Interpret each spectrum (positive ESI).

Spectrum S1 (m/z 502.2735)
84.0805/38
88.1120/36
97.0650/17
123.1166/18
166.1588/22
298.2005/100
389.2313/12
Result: Fragments with one fitting formula: 166.1588 C11H20N+, 123.1166 C9H15+, 97.0650 C6H9O+, 88.1120 C5H14N+, 84.0805 C5H10N+. Tentative formulas, best first: C27H40N3O4S+, score 0.49. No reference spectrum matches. The spectrum may be mixed. tR 182 s. Energy setting: 30.

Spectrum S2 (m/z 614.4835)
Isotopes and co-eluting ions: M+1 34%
84.4787/16
89.0595/100 "C4H9O2+"
133.0861/100 "C6H13O3+"
133.9391/19
161.6639/18
344.4651/18
Result: C31H68NO10+; most likely C31H64O10 as [M+NH4]+. No structure assigned. Estimated probability 0.72. tR 186 s. Energy setting: 30.
Chance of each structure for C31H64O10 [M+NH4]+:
- CCCCCCCCCCCCCOCCOCCOCCOCCOCCOCCOCCOCCOCCO (18%)
- other (82%)

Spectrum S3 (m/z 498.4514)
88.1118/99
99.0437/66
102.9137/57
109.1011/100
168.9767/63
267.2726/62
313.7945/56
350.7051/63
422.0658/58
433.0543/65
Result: Tentative composition C30H60NO4+. The spectrum may be mixed. tR 239 s. Energy setting: 30.

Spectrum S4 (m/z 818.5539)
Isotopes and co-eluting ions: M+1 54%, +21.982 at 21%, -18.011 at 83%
184.0731/100 "C5H15NO4P+"
Result: Tentative composition C43H81NO11P+. Another ion of the same compound would help confirm this. Estimated probability 0.53. tR 278 s. Energy setting: 30.

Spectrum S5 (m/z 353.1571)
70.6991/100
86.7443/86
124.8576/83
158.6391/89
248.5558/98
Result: Tentative composition C16H26NaO7+. Another ion of the same compound would help confirm this. Much of the strong signal is not assigned to this ion. tR 133 s. Energy setting: 30.

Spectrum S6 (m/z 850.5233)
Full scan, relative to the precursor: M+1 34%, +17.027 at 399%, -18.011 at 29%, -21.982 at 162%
184.0731/100 "C5H15NO4P+"
185.0773/4
667.4570/7 "C41H63O7+ (loss of C5H14NO4P)"
850.5296/4 "precursor"
Result: Tentative composition C46H77NO11P+. Estimated probability 0.82. tR 253 s. Energy setting: 30.

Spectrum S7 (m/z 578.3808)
88.1117/10 "C5H14N+"
178.0483/9
184.0732/100 "C5H15NO4P+"
215.9973/7
323.0649/9
337.9674/8
418.1469/8
437.3270/20
445.2298/9
Result: Tentative composition C29H57NO8P+. Estimated probability 0.59. The spectrum may be mixed. tR 229 s. Energy setting: 30.

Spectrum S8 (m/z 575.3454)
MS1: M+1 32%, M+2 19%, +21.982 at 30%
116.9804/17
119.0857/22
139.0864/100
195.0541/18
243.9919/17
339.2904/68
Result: Fragments with one fitting formula: 139.0864 C7H11N2O+, 119.0857 C9H11+. Formula: undetermined. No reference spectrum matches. tR 195 s. Energy setting: 30.

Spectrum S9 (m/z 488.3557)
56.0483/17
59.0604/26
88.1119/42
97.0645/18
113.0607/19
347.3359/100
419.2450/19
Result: Losses from the precursor: C2H8NO4P to 347.3359. Fragments with one fitting formula: 97.0645 C6H9O+, 88.1119 C5H14N+, 59.0604 C2H7N2+. Formula: undetermined. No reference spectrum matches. The spectrum may be mixed. tR 202 s. Energy setting: 30.

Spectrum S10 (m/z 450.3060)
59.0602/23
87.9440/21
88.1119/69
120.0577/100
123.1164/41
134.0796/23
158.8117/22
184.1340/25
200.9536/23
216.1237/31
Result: Fragments with one fitting formula: 123.1164 C9H15+, 88.1119 C5H14N+, 59.0602 C2H7N2+. Formula: undetermined. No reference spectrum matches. The spectrum may be mixed. tR 253 s. Energy setting: 30.

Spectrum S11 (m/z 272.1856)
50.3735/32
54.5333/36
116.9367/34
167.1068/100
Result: Tentative composition C14H26NO4+. Another ion of the same compound would help confirm this. Much of the strong signal is not assigned to this ion. The spectrum may be mixed. tR 279 s. Energy setting: 30.

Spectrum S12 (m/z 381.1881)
95.0859/84 "C7H11+"
123.0801/71 "C8H11O+"
123.1166/100 "C9H15+"
197.8123/70
Result: Tentative composition C18H30NaO7+. Another ion of the same compound would help confirm this. Estimated probability 0.80. The spectrum may be mixed. tR 134 s. Energy setting: 30.

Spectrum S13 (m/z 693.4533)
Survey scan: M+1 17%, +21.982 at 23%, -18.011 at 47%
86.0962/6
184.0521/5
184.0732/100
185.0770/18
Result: A weak lead: PS 29:1, C35H66NO10P, [M+H]+. The selected precursor is its M+1 isotope peak. Estimated probability 0.67. tR 233 s. Energy setting: 30.

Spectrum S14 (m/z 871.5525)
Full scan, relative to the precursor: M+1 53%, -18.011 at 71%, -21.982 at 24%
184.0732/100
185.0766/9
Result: Tentative composition C46H81NO12P+. The selected precursor is its M+1 isotope peak. Estimated probability 0.81. tR 225 s. Energy setting: 30.

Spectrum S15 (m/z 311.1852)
95.0854/100 "C7H11+"
109.1009/62 "C8H13+"
123.0802/64 "C8H11O+ (loss of C9H16O4)"
154.0723/57
290.9052/50
Result: Tentative composition C17H27O5+. The call may need more than this one scan. Estimated probability 0.81. The spectrum may be mixed. tR 274 s. Energy setting: 30.

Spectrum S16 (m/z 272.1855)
111.0444/59 "C6H7O2+ (loss of C8H19NO2)"
167.1071/100 "C10H15O2+ (loss of C4H11NO2)"
206.1542/27 "C13H20NO+ (loss of CH6O3)"
209.1169/38 "C12H17O3+ (loss of C2H9NO)"
219.1019/44
254.2852/95
255.1221/62
Result: Tentative composition C14H26NO4+. Another ion of the same compound would help confirm this. Estimated probability 0.89. The spectrum may be mixed. tR 145 s. Energy setting: 30.

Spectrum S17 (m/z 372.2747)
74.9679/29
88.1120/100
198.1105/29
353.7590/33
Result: Tentative composition C20H38NO5+. A better scan would help confirm this. Estimated probability 0.88. The spectrum may be mixed. tR 282 s. Energy setting: 30.

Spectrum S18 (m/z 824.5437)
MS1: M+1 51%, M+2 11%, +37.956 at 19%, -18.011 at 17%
184.0731/100 "C5H15NO4P+"
641.4737/16 "C33H70O9P+ (loss of C12H9NO)"
765.4717/4
824.5344/5 "precursor"
Result: Tentative composition C45H79NO10P+. Estimated probability 0.85. tR 272 s. Energy setting: 30.

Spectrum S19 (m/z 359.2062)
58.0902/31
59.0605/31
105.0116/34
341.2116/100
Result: Tentative composition C18H31O7+. Another ion of the same compound would help confirm this. Much of the strong signal is not assigned to this ion. The spectrum may be mixed. tR 126 s. Energy setting: 30.

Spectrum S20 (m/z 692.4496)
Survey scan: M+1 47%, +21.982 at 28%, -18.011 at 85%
184.0731/100 "C5H15NO4P+"
185.0761/5
692.4490/4 "precursor"
Result: Tentative composition C35H67NO10P+. tR 217 s. Energy setting: 30.

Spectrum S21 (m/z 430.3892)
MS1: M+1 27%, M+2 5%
311.2942/100 "C20H39O2+ (loss of C5H13NO2)"
430.3888/33 "precursor"
Result: Tentative composition C25H52NO4+. Estimated probability 0.89. tR 227 s. Energy setting: 30.
Chance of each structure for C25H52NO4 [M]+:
- bis(2-hydroxyethyl)-methyl-(2-octadecanoyloxyethyl)azanium, CCCCCCCCCCCCCCCCCC(=O)OCC[N+](C)(CCO)CCO (21%)
- other (79%)

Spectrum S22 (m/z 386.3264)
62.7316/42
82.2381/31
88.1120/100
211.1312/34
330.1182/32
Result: Tentative composition C22H44NO4+. The spectrum may be mixed. tR 182 s. Energy setting: 30.

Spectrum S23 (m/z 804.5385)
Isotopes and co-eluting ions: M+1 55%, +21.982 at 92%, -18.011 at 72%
184.0732/100 "C5H15NO4P+"
Result: Tentative composition C42H79NO11P+. Estimated probability 0.72. tR 253 s. Energy setting: 30.

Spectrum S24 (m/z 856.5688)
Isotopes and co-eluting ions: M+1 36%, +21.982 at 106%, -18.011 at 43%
184.0732/100 "C5H15NO4P+"
185.0768/5
856.5620/4 "precursor"
Result: Tentative composition C46H83NO11P+. Estimated probability 0.64. tR 257 s. Energy setting: 30.

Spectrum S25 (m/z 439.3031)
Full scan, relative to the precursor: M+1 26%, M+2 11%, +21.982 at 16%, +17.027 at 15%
57.0701/6 "C4H9+"
59.0603/6
133.0864/11
134.0889/6
239.1482/7 "C10H23O6+"
379.2838/35 "C23H39O4+ (loss of H5NaO2)"
392.0172/8
439.3026/100 "precursor"
Result: C23H44NaO6+; most likely C23H44O6 as [M+Na]+. No structure assigned. A better scan would help confirm this. Estimated probability 0.93. tR 201 s. Energy setting: 30.

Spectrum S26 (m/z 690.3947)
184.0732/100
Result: Tentative composition C32H62NNaO11P+. Another ion of the same compound would help confirm this. Estimated probability 0.65. The spectrum may be mixed. tR 236 s. Energy setting: 30.

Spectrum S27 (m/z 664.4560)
184.0731/100 "C5H15NO4P+"
185.0767/8
664.4539/4 "precursor"
Result: C34H67NO9P+; most likely C34H66NO9P as [M+H]+. No structure assigned. Estimated probability 0.84. The spectrum may be mixed. tR 220 s. Energy setting: 30.

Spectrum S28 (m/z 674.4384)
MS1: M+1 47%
184.0520/4
184.0731/100 "C5H15NO4P+"
185.0772/12
Result: Tentative composition C35H65NO9P+. Class: Glycerophospholipids. Estimated probability 0.84. tR 222 s. Energy setting: 30.

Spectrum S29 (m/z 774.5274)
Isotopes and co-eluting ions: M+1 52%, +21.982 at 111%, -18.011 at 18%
184.0732/100 "C5H15NO4P+"
Result: A weak lead: PS 35:2, C41H76NO10P, [M+H]+. Estimated probability 0.58. tR 266 s. Energy setting: 30.

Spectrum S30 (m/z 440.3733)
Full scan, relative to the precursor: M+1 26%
81.0698/22 "C6H9+"
83.0855/23 "C6H11+"
85.0283/27 "C4H5O2+"
95.0853/36 "C7H11+"
97.1012/33 "C7H13+"
109.1005/36 "C8H13+"
123.1169/20 "C9H15+"
159.0651/100 "C7H11O4+"
265.2534/43
381.3005/62
Result: Likely the lipid CAR 19:1 (C26H50NO4, [M]+). Estimated probability 0.72. tR 222 s. Energy setting: 30.

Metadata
Organism or sample type: Caenorhabditis elegans
Instrument: Thermo Orbitrap ID-X Tribrid
Medium: NGM plates with OP50, 51 mM NaCl
Material: whole worms (day 1 adults)
Time: day 1 adult
Genotype: osm-8(dr170) mutant
Method: positive mode lipidomics, C18
Sample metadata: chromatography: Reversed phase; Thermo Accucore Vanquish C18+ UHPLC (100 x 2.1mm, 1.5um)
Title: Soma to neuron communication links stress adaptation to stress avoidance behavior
